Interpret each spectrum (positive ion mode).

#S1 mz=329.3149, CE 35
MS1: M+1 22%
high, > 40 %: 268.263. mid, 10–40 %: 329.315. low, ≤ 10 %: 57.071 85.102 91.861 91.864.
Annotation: Candidate ion formulas, none certain: C19H41N2O2+ (37% of fragment height). If right, neutral C19H40N2O2, [M+H]+. Assuming C19H41N2O2+: peaks explained: 268.263 C17H34NO+, 85.102 C6H13+, 57.071 C4H9+. It comes off at 257 s.

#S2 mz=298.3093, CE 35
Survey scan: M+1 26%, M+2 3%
high, > 40 %: 298.309 [precursor]. mid, 10–40 %: 57.071 [C4H9+] 60.081 [C3H10N+] 71.086 [C5H11+] 95.086 [C7H11+] 239.236 [C16H31O+ (C3H9N lost)]. low, ≤ 10 %: 69.070 [C5H9+] 71.050 [C4H7O+] 81.070 [C6H9+] 83.086 [C6H11+] 85.065 [C5H9O+] 85.101 [C6H13+] 87.044 94.089 115.121 124.100 158.967 251.727.
Annotation: Likely formula C19H40NO ([M]+, ion C19H40NO+). It comes off at 257 s.
Possible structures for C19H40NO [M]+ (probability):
- CCCCCCCCCCCCC(=O)CCC[N+](C)(C)C (in silico) 0.15
- trimethyl(5-oxohexadecyl)azanium, CCCCCCCCCCCC(=O)CCCC[N+](C)(C)C 0.05
- something else 0.80

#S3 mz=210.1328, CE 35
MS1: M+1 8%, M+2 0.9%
high, > 40 %: 88.076 [C4H10NO+ (C4H10O4 lost)] 106.086 [C4H12NO2+ (*N(CCO)CCO)] 210.133 [precursor]. mid, 10–40 %: 70.066 [C4H8N+ (C4H12O5 lost)] 118.086 [C5H12NO2+ (C3H8O3 lost)]. low, ≤ 10 %: 57.034 [C3H5O+ (C5H15NO4 lost)].
Annotation: Likely bis-tris, OCCN(CCO)C(CO)(CO)CO (C8H19NO5, [M+H]+). It comes off at 258 s.
Possible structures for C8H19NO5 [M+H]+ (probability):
- bis-tris, OCCN(CCO)C(CO)(CO)CO 0.87
- something else 0.13

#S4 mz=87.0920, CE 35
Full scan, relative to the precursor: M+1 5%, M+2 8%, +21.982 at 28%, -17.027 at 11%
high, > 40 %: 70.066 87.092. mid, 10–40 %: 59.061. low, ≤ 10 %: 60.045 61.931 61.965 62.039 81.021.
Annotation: Mass differences fit NH3 to 70.066, C2H4 to 59.061. It comes off at 258 s.

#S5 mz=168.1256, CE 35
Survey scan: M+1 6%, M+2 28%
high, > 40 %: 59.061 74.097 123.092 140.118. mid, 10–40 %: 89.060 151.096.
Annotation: Unassigned. It comes off at 260 s.

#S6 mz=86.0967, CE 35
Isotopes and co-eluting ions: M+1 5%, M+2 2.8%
high, > 40 %: 71.073 86.097 [precursor]. low, ≤ 10 %: 56.050 [C3H6N+ (C2H6 lost)] 69.070 [C5H9+ (NH3 lost)].
Annotation: Tentative composition C5H12N+. It comes off at 261 s.
Possible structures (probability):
- n,n,n-trimethylethenaminium, C=C[N+](C)(C)C as [M]+ 0.17
- diethyl(methanidylidene)azanium, [CH-]=[N+](CC)CC as [M+H]+ 0.07
- N-ethenyl-N-methylethanamine, C=CN(C)CC as [M+H]+ 0.03
- something else 0.73

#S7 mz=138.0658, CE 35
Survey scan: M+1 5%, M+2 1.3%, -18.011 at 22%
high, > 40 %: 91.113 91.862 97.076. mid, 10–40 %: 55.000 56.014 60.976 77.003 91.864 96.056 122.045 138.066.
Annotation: Mass differences fit C2H2O to 96.056. It comes off at 264 s.

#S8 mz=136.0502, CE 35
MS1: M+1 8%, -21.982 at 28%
high, > 40 %: 53.998 [C2NO+ (C4H6N2 lost)] 91.055. mid, 10–40 %: 67.030 [C3H3N2+ (C3H3NO lost)] 95.024 [C4H3N2O+ (C2H3N lost)]. low, ≤ 10 %: 54.993 63.911 91.864 115.115 136.052.
Annotation: Likely formula C6H5N3O ([M+H]+, ion C6H6N3O+). It comes off at 267 s.

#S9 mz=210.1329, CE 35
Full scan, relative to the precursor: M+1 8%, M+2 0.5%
high, > 40 %: 106.086 [C4H12NO2+ (*N(CCO)CCO)] 210.133 [precursor]. mid, 10–40 %: 70.066 [C4H8N+ (C4H12O5 lost)] 88.076 [C4H10NO+ (C4H10O4 lost)] 118.086 [C5H12NO2+ (C3H8O3 lost)]. low, ≤ 10 %: 192.122 [C8H18NO4+ (H2O lost)].
Annotation: Likely bis-tris, OCCN(CCO)C(CO)(CO)CO (C8H19NO5, [M+H]+). It comes off at 269 s.
Possible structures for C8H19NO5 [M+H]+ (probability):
- bis-tris, OCCN(CCO)C(CO)(CO)CO 0.87
- something else 0.13

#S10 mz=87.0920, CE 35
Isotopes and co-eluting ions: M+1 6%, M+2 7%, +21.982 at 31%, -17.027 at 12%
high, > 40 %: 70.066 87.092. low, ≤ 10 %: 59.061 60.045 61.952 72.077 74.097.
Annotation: Mass differences fit NH3 to 70.066, C2H4 to 59.061. It comes off at 269 s.

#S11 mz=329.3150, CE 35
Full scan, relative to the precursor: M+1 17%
high, > 40 %: 268.262 [C17H34NO+ (C2H7NO lost)]. mid, 10–40 %: 329.315 [precursor]. low, ≤ 10 %: 158.891 206.058.
Annotation: [M+H]+ of C19H40N2O2; probably N,N-dimethyl-3-(tetradecanoylamino)propan-1-amine oxide, CCCCCCCCCCCCCC(=O)NCCC[N+](C)(C)[O-] or a near isomer. It comes off at 270 s.
Possible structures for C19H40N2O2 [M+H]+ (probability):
- N,N-dimethyl-3-(tetradecanoylamino)propan-1-amine oxide, CCCCCCCCCCCCCC(=O)NCCC[N+](C)(C)[O-] 0.76
- something else 0.24

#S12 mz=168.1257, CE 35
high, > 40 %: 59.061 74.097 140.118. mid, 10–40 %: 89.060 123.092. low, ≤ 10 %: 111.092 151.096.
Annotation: No confident match or formula. The spectrum may be mixed. It comes off at 271 s.

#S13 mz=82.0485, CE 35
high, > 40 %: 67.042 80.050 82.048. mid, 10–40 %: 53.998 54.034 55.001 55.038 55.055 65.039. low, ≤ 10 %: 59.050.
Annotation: No annotation. The spectrum may be mixed. It comes off at 271 s.

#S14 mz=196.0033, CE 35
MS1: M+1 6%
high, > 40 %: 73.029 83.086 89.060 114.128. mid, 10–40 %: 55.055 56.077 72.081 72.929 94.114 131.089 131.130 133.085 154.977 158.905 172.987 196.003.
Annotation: Not annotated. It comes off at 273 s.

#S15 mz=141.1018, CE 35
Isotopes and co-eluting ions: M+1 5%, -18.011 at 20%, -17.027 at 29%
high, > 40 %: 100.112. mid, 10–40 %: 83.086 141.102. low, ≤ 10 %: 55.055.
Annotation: Tentative composition C7H13N2O+. Some main peaks are unassigned, so the spectrum may be mixed. It comes off at 273 s.

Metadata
Mass spectrometer: Thermo Q Exactive Orbitrap
Method: HILIC, positive ion mode
Run type: blank
Project: Metabolomic analysis of Axon Regeneration in Xenopus laevis Tectum
